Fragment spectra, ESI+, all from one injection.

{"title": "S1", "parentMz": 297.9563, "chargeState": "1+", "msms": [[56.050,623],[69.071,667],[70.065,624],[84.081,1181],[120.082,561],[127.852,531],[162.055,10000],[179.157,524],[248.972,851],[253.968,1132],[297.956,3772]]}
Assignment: Neutral losses: CO2 to 253.968. Small ions: 84.081 C5H10N+, 70.065 C4H8N+, 69.071 C5H9+, 56.050 C3H6N+. Retention time: 1.7 min.

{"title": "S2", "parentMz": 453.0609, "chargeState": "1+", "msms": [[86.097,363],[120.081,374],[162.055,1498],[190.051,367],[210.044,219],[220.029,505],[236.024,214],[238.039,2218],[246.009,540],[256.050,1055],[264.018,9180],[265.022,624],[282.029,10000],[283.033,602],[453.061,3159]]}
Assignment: Tentative formulas, best first: C18H17N2O10S+ (score 0.47, explains 96%). Retention time: 1.5 min.

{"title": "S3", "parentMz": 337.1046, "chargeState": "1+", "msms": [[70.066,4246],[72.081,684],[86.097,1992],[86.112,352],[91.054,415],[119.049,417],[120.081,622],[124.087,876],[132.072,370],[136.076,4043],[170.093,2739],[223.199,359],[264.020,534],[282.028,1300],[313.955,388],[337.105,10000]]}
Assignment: Best ion formula, uncertain: C15H18N3O4S+. What was isolated is the M+1 isotope of that ion. Retention time: 1.6 min.

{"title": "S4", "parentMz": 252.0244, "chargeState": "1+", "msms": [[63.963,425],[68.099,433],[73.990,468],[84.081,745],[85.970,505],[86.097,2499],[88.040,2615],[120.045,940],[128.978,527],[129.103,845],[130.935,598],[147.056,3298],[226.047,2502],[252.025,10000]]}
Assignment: Small ions: 88.040 C3H6NO2+. Retention time: 1.5 min.

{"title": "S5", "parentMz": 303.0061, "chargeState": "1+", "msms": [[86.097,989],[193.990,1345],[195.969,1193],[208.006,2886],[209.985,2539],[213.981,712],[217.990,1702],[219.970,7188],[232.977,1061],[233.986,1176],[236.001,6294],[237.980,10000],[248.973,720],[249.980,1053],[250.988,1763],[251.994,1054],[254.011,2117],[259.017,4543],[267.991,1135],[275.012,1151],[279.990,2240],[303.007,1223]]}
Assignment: Likely iron adduct ion: FeC12H11N2O4+. Retention time: 1.6 min.

{"title": "S6", "parentMz": 319.1522, "chargeState": "1+", "msms": [[52.953,423],[70.066,599,"C4H8N+"],[72.081,634,"C4H10N+"],[84.081,776,"C5H10N+"],[86.097,655,"C5H12N+"],[110.071,764,"C5H8N3+"],[120.080,430,"C8H10N+"],[147.112,417,"C6H15N2O2+"],[162.055,1028,"C9H8NO2+"],[165.876,435],[202.778,428],[232.978,635],[250.989,1088],[259.121,1573],[277.130,10000,"C13H17N4O3+ (CH2N2 lost)"],[302.125,5991,"C14H16N5O3+ (NH3 lost)"],[304.848,488],[319.153,6812,"precursor"]]}
Assignment: Best ion formula, uncertain: C14H19N6O3+. This scan alone may not settle the call. Retention time: 1.7 min.

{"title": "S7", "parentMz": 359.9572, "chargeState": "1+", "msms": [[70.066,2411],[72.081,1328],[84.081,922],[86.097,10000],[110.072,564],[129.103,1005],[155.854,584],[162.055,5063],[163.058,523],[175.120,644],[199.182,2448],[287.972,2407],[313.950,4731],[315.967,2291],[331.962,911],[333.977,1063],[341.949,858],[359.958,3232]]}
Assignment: Neutral losses: CO2 to 315.967. Small ions: 129.103 C6H13N2O+, 110.072 C5H8N3+, 86.097 C5H12N+, 84.081 C5H10N+, 72.081 C4H10N+, 70.066 C4H8N+. Retention time: 1.7 min.

{"title": "S8", "parentMz": 386.2300, "chargeState": "1+", "msms": [[70.066,3130,"C4H8N+"],[84.081,2305,"C5H10N+"],[86.020,442],[86.097,1172,"C5H12N+"],[92.053,601],[110.072,4790,"C5H8N3+"],[112.087,730,"C5H10N3+"],[153.037,630],[156.077,1018,"C6H10N3O2+"],[161.927,573],[162.056,694,"C9H8NO2+"],[340.225,1294],[386.230,10000,"precursor"]]}
Assignment: Best ion formula, uncertain: C18H32N3O6+. Retention time: 1.6 min.

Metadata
Source: Mus musculus
Instrument: Q Exactive
Method: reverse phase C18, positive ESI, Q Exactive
Extract: methanol-water (1:1)
Data set: ABX 3D Mouse Plates 1-16
Accession: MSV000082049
